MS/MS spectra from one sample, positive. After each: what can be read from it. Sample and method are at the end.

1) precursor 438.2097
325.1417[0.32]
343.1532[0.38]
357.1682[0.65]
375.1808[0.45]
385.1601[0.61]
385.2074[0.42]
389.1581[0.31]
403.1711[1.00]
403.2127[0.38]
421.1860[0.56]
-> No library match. No confident formula. Retention time: 6.6 min.

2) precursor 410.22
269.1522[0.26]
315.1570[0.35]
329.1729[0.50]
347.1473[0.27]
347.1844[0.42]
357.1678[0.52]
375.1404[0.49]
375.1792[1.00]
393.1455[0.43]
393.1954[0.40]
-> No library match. No confident formula. Retention time: 6.6 min.

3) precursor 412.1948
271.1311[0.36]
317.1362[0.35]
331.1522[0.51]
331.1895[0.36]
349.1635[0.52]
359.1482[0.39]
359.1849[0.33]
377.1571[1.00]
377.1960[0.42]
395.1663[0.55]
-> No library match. No confident formula. Retention time: 6.7 min.

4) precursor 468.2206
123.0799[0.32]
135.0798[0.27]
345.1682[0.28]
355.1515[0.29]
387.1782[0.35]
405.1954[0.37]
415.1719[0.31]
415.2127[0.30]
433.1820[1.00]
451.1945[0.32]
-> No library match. No confident formula. By mass alone: 135.0798 C9H11O+, 123.0799 C8H11O+. Retention time: 6.7 min.

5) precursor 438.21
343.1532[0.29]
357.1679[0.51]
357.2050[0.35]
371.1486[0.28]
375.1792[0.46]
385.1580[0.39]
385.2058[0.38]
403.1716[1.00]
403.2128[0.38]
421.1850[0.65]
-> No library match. No confident formula. Retention time: 6.7 min.

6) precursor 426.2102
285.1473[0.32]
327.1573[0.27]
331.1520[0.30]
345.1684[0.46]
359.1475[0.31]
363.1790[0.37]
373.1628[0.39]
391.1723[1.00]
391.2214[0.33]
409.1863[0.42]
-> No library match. No confident formula. Retention time: 6.7 min.

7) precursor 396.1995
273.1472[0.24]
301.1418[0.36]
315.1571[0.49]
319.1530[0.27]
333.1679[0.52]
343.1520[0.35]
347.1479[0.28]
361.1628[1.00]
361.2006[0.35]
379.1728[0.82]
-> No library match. No confident formula. Retention time: 6.8 min.

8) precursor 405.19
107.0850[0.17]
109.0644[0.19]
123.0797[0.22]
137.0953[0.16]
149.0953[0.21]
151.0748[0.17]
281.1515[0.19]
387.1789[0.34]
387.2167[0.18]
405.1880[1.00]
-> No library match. No confident formula. By mass alone: 151.0748 C9H11O2+, 149.0953 C10H13O+, 137.0953 C9H13O+, 123.0797 C8H11O+, 109.0644 C7H9O+, 107.0850 C8H11+. Retention time: 6.8 min.

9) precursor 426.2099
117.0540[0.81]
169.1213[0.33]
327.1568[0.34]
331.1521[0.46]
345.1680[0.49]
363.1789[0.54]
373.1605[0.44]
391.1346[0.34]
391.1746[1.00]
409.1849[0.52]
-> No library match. No confident formula. By mass alone: 169.1213 C10H17O2+, 117.0540 C5H9O3+. Retention time: 6.8 min.

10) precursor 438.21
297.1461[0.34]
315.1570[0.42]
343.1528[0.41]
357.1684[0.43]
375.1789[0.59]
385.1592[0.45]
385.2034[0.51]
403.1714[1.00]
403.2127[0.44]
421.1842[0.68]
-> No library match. No confident formula. Retention time: 6.8 min.

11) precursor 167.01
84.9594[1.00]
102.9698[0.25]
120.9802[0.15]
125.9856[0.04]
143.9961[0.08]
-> Reads as calcium adduct ion (CaC3H8N2O2Na+). Estimated probability 0.86. Retention time: 6.9 min.

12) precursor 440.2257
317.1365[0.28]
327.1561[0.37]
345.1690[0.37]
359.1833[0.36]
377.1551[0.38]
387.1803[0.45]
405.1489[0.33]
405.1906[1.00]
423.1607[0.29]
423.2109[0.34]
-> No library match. No confident formula. Retention time: 6.9 min.

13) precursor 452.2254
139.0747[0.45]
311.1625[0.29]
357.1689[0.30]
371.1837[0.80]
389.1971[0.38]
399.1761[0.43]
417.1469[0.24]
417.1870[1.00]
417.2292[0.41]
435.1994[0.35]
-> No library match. No confident formula. By mass alone: 139.0747 C8H11O2+. Retention time: 6.9 min.

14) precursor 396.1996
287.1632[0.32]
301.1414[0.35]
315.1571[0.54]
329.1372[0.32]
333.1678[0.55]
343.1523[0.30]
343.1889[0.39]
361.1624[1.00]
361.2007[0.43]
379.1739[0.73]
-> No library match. No confident formula. Retention time: 6.9 min.

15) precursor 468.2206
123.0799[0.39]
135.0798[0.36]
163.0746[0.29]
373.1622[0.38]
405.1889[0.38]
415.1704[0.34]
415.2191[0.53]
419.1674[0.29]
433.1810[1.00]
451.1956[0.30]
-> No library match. No confident formula. By mass alone: 135.0798 C9H11O+, 123.0799 C8H11O+. Retention time: 6.9 min.

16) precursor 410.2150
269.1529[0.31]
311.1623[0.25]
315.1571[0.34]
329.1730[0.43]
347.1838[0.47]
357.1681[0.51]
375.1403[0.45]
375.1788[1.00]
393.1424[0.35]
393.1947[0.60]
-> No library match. No confident formula. Retention time: 6.9 min.

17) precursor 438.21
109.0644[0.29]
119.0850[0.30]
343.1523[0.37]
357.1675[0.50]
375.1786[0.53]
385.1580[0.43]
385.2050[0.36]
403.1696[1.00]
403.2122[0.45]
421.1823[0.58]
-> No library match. No confident formula. By mass alone: 119.0850 C9H11+, 109.0644 C7H9O+. Retention time: 6.9 min.

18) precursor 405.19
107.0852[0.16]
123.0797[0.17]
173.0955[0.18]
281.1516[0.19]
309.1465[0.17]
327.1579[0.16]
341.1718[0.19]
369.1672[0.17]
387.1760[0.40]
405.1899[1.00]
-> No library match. No confident formula. By mass alone: 123.0797 C8H11O+, 107.0852 C8H11+. Retention time: 7.0 min.

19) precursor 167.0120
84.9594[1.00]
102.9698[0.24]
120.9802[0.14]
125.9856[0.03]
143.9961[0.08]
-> Reads as inorganic or metal-containing ion. Estimated probability 0.80. Retention time: 7.0 min.

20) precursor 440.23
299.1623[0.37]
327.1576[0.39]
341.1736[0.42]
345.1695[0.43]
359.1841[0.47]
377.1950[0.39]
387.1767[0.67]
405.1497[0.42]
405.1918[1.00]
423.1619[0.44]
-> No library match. No confident formula. Retention time: 7.0 min.

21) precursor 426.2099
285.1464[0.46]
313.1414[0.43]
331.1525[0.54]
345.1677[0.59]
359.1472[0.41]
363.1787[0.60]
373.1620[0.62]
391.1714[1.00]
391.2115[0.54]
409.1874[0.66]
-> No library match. No confident formula. Retention time: 7.0 min.

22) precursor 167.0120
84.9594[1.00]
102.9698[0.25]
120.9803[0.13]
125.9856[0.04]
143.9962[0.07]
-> Reads as inorganic or metal-containing ion. Estimated probability 0.80. Retention time: 7.1 min.

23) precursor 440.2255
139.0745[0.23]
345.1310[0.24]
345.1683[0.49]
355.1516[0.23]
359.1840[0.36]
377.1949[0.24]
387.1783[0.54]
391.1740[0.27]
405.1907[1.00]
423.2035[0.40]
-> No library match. No confident formula. Retention time: 7.1 min.

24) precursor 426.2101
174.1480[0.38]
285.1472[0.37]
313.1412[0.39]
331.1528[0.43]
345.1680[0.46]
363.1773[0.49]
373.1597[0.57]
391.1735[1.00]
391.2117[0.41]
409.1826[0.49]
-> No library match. No confident formula. By mass alone: 174.1480 C9H20NO2+. Retention time: 7.2 min.

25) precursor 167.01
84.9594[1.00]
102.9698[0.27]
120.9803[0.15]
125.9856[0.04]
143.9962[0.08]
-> Reads as calcium adduct ion (CaC3H8N2O2Na+). Estimated probability 0.86. Retention time: 7.2 min.

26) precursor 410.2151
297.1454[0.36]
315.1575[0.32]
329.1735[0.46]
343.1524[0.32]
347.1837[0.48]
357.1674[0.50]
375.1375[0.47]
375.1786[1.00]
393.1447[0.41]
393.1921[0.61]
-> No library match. No confident formula. Retention time: 7.2 min.

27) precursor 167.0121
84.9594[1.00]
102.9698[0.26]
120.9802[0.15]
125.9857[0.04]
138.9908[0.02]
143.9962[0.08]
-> Reads as inorganic or metal-containing ion. Estimated probability 0.80. Retention time: 7.3 min.

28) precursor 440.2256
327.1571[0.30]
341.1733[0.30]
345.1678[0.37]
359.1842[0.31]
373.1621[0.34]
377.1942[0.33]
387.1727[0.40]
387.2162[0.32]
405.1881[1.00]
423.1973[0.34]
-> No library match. No confident formula. Retention time: 7.4 min.

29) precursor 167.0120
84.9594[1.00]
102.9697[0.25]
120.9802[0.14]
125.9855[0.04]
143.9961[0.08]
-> Reads as inorganic or metal-containing ion. Estimated probability 0.80. Retention time: 7.4 min.

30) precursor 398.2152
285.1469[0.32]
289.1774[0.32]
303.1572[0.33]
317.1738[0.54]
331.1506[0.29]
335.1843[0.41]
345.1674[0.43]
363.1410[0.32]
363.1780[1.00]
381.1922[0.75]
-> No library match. No confident formula. Retention time: 7.5 min.

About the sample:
Source given for the study: environmental samples
Instrument: Q Exactive
Material: soil dissolved organic matter
Method: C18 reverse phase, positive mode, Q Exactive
Extract: solid phase extraction (PPL), methanol
Setting: Amazon rain-forest soil
Project: Soil DOM
